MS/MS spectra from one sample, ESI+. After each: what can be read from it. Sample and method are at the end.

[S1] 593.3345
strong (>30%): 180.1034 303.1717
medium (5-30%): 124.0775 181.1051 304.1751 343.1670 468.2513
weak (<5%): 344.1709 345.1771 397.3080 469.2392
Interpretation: Tentatively Urobilinogen, CCC1=C(C)C(Cc2[nH]c(Cc3[nH]c(CC4NC(=O)C(C)=C4CC)c(C)c3CCC(=O)O)c(CCC(=O)O)c2C)NC1=O (C33H44N4O6, [M+H]+). It comes off at 5.4 min.
Peak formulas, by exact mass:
  124.0775 C7H10NO+
  180.1034 C10H14NO2+
  303.1717 C17H23N2O3+
  343.1670 C19H23N2O4+
  468.2513 C26H34N3O5+
Candidates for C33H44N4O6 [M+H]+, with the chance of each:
  0.65 Urobilinogen, CCC1=C(C)C(Cc2[nH]c(Cc3[nH]c(CC4NC(=O)C(C)=C4CC)c(C)c3CCC(=O)O)c(CCC(=O)O)c2C)NC1=O
  0.06 CCC1=C(C)C(Cc2[nH]c(Cc3[nH]c(CC4NC(=O)C(CC)=C4C)c(C)c3CCC(=O)O)c(CCC(=O)O)c2C)NC1=O
  0.29 something else

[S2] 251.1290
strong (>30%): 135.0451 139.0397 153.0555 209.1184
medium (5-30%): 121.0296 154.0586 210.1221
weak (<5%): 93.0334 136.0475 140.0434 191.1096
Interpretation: C14H19O4+; most likely C14H18O4 as [M+H]+. No structure assigned. It comes off at 5.5 min.
Peak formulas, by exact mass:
  121.0296 C7H5O2+
  135.0451 C8H7O2+
  139.0397 C7H7O3+
  153.0555 C8H9O3+ (C6H10O lost)
  209.1184 C12H17O3+ (C2H2O lost)

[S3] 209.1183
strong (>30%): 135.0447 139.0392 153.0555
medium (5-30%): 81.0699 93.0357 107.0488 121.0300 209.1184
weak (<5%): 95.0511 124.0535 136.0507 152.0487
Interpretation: C12H17O3+; most likely C12H16O3 as [M+H]+. No structure assigned. It comes off at 5.5 min.
Peak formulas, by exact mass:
  81.0699 C6H9+
  121.0300 C7H5O2+ (C5H12O lost)
  135.0447 C8H7O2+ (C4H10O lost)
  139.0392 C7H7O3+ (C5H10 lost)
  153.0555 C8H9O3+ (C4H8 lost)
  209.1184 precursor

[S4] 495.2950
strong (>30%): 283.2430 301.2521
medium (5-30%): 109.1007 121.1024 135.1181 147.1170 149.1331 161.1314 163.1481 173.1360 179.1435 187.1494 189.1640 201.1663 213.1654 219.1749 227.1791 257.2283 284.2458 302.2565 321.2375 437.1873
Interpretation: C27H43O8+; most likely C27H42O8 as [M+H]+. No structure assigned. Likely class: Steroids and steroid derivatives. It comes off at 5.6 min.
Peak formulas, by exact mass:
  121.1024 C9H13+
  135.1181 C10H15+
  147.1170 C11H15+
  149.1331 C11H17+
  179.1435 C12H19O+
  187.1494 C14H19+
  189.1640 C14H21+
  201.1663 C15H21+
  213.1654 C16H21+
  219.1749 C15H23O+
  257.2283 C19H29+
  283.2430 C21H31+
Candidates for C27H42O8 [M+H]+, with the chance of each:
  0.19 CC(=O)C1CCC2C3CCC4CC(OC5OC(C(=O)O)C(O)C(O)C5O)CCC4(C)C3CCC12C (in silico)
  0.81 something else

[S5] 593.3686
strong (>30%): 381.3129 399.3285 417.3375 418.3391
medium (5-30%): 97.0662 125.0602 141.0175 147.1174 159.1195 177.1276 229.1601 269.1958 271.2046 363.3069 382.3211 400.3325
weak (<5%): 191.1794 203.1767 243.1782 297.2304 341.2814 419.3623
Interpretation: Tentative composition C33H53O9+. This ion alone may not settle the call. It comes off at 5.7 min.
Peak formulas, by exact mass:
  97.0662 C6H9O+
  125.0602 C7H9O2+
  147.1174 C11H15+
  177.1276 C12H17O+
  229.1601 C16H21O+
  363.3069 C27H39+
  399.3285 C27H43O2+
  417.3375 C27H45O3+

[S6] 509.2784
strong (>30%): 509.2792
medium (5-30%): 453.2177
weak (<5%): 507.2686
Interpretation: C29H43NaO4P+; most likely C29H43O4P as [M+Na]+. No structure assigned. This ion alone may not settle the call. It comes off at 7.7 min.
Peak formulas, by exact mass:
  453.2177 C25H35NaO4P+ (C4H8 lost)
  509.2792 precursor

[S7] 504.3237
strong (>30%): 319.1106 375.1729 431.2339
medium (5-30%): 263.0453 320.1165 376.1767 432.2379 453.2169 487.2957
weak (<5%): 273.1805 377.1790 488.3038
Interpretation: Formula candidates: C31H42N3O3+ 0.54. Under C31H42N3O3+: fragments: 487.2957 C31H39N2O3+, 431.2339 C27H31N2O3+, 375.1729 C23H23N2O3+, 319.1106 C19H15N2O3+. It comes off at 7.7 min.

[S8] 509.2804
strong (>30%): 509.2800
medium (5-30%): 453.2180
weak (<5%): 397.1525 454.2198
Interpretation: C29H43NaO4P+; most likely C29H43O4P as [M+Na]+. No structure assigned. Likely class: Organic phosphoric acids and derivatives. This ion alone may not settle the call. It comes off at 7.7 min.
Peak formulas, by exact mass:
  453.2180 C25H35NaO4P+ (C4H8 lost)
  509.2800 precursor

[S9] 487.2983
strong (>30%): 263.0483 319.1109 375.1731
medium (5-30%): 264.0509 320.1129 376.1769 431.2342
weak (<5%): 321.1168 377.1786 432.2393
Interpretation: Tentatively CC(C)(C)c1cc2c(c(C(C)(C)C)c1)OP(=O)(O)Oc1c(cc(C(C)(C)C)cc1C(C)(C)C)C2 (C29H43O4P, [M+H]+). It comes off at 7.7 min.
Peak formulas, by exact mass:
  263.0483 C13H12O4P+
  319.1109 C17H20O4P+
  375.1731 C21H28O4P+
Candidates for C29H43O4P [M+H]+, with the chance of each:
  0.53 CC(C)(C)c1cc2c(c(C(C)(C)C)c1)OP(=O)(O)Oc1c(cc(C(C)(C)C)cc1C(C)(C)C)C2
  0.04 CC(C)(C)c1ccc2c(C(C)(C)C)c1Cc1c(C(C)(C)C)ccc(c1C(C)(C)C)OP(=O)(O)O2
  0.04 COP1(=O)Oc2c(cc(C(C)(C)C)cc2C(C)(C)C)-c2cc(C(C)(C)C)cc(C(C)(C)C)c2O1
  0.04 CC(C)(C)c1cc2c(c(C(C)(C)C)c1)Cc1c(cc(C(C)(C)C)cc1C(C)(C)C)OP(=O)(O)O2
  0.35 something else

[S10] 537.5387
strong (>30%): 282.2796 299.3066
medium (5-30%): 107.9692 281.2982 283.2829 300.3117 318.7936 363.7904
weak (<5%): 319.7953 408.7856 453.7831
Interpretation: [M+H]+ of C34H68N2O2; a weak lead is N-[2-(hexadecanoylamino)ethyl]hexadecanamide, CCCCCCCCCCCCCCCC(=O)NCCNC(=O)CCCCCCCCCCCCCCC or something close to it. Likely class: Fatty Acyls. A better scan would help confirm this. It comes off at 11.4 min.
Peak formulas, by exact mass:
  281.2982 C18H37N2+
  282.2796 C18H36NO+
  299.3066 C18H39N2O+
Candidates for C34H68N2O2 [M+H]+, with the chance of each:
  0.59 N-[2-(hexadecanoylamino)ethyl]hexadecanamide, CCCCCCCCCCCCCCCC(=O)NCCNC(=O)CCCCCCCCCCCCCCC
  0.41 something else

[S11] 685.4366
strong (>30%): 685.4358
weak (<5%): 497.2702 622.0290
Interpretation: Tentative composition C42H63NaO4P+. This ion alone may not settle the call. It comes off at 11.4 min.

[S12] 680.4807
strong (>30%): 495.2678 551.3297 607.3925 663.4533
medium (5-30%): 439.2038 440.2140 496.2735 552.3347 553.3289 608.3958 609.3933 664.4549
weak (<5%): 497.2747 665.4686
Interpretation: Tentatively Tris(2,4-di-tert-butylphenyl)phosphate, CC(C)(C)c1ccc(OP(=O)(Oc2ccc(C(C)(C)C)cc2C(C)(C)C)Oc2ccc(C(C)(C)C)cc2C(C)(C)C)c(C(C)(C)C)c1 (C42H63O4P, [M+NH4]+). Likely class: Organic phosphoric acids and derivatives. It comes off at 11.5 min.
Peak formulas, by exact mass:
  439.2038 C26H32O4P+
  495.2678 C30H40O4P+
  551.3297 C34H48O4P+
  607.3925 C38H56O4P+ (C4H11N lost)
Candidates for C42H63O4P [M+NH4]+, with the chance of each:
  0.68 Tris(2,4-di-tert-butylphenyl)phosphate, CC(C)(C)c1ccc(OP(=O)(Oc2ccc(C(C)(C)C)cc2C(C)(C)C)Oc2ccc(C(C)(C)C)cc2C(C)(C)C)c(C(C)(C)C)c1
  0.04 tris(3,5-ditert-butylphenyl) phosphate, CC(C)(C)c1cc(OP(=O)(Oc2cc(C(C)(C)C)cc(C(C)(C)C)c2)Oc2cc(C(C)(C)C)cc(C(C)(C)C)c2)cc(C(C)(C)C)c1
  0.28 something else

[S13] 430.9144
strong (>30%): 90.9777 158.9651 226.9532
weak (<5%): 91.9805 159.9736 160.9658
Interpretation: Reads as inorganic or metal-containing ion. It comes off at 12.1 min.

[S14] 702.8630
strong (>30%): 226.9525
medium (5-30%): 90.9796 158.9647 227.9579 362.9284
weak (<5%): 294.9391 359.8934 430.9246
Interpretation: Probably not a sample metabolite as such: salt cluster ion, C7H14O21P2Na9+. A better scan would help confirm this. It comes off at 12.2 min.

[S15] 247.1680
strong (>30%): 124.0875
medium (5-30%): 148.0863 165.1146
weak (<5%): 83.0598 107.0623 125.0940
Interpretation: Tentative composition C12H19N6+. It comes off at 12.2 min.
Peak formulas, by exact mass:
  124.0875 C6H10N3+
  165.1146 C8H13N4+ (C4H6N2 lost)

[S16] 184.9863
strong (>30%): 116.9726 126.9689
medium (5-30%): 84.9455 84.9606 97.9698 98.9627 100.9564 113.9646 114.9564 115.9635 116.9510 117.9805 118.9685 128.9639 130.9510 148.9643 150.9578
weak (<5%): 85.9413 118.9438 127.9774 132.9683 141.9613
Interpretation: Reads as inorganic or metal-containing ion. It comes off at 12.2 min.

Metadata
Organism: Homo sapiens
Mass spectrometer: maXis
Study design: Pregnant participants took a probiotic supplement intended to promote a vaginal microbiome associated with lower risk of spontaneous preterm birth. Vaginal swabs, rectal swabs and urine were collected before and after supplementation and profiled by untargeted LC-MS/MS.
Treatment: after probiotic supplement
Clinical group: pregnant
Method: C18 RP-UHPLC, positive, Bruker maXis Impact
Material: urine
Title: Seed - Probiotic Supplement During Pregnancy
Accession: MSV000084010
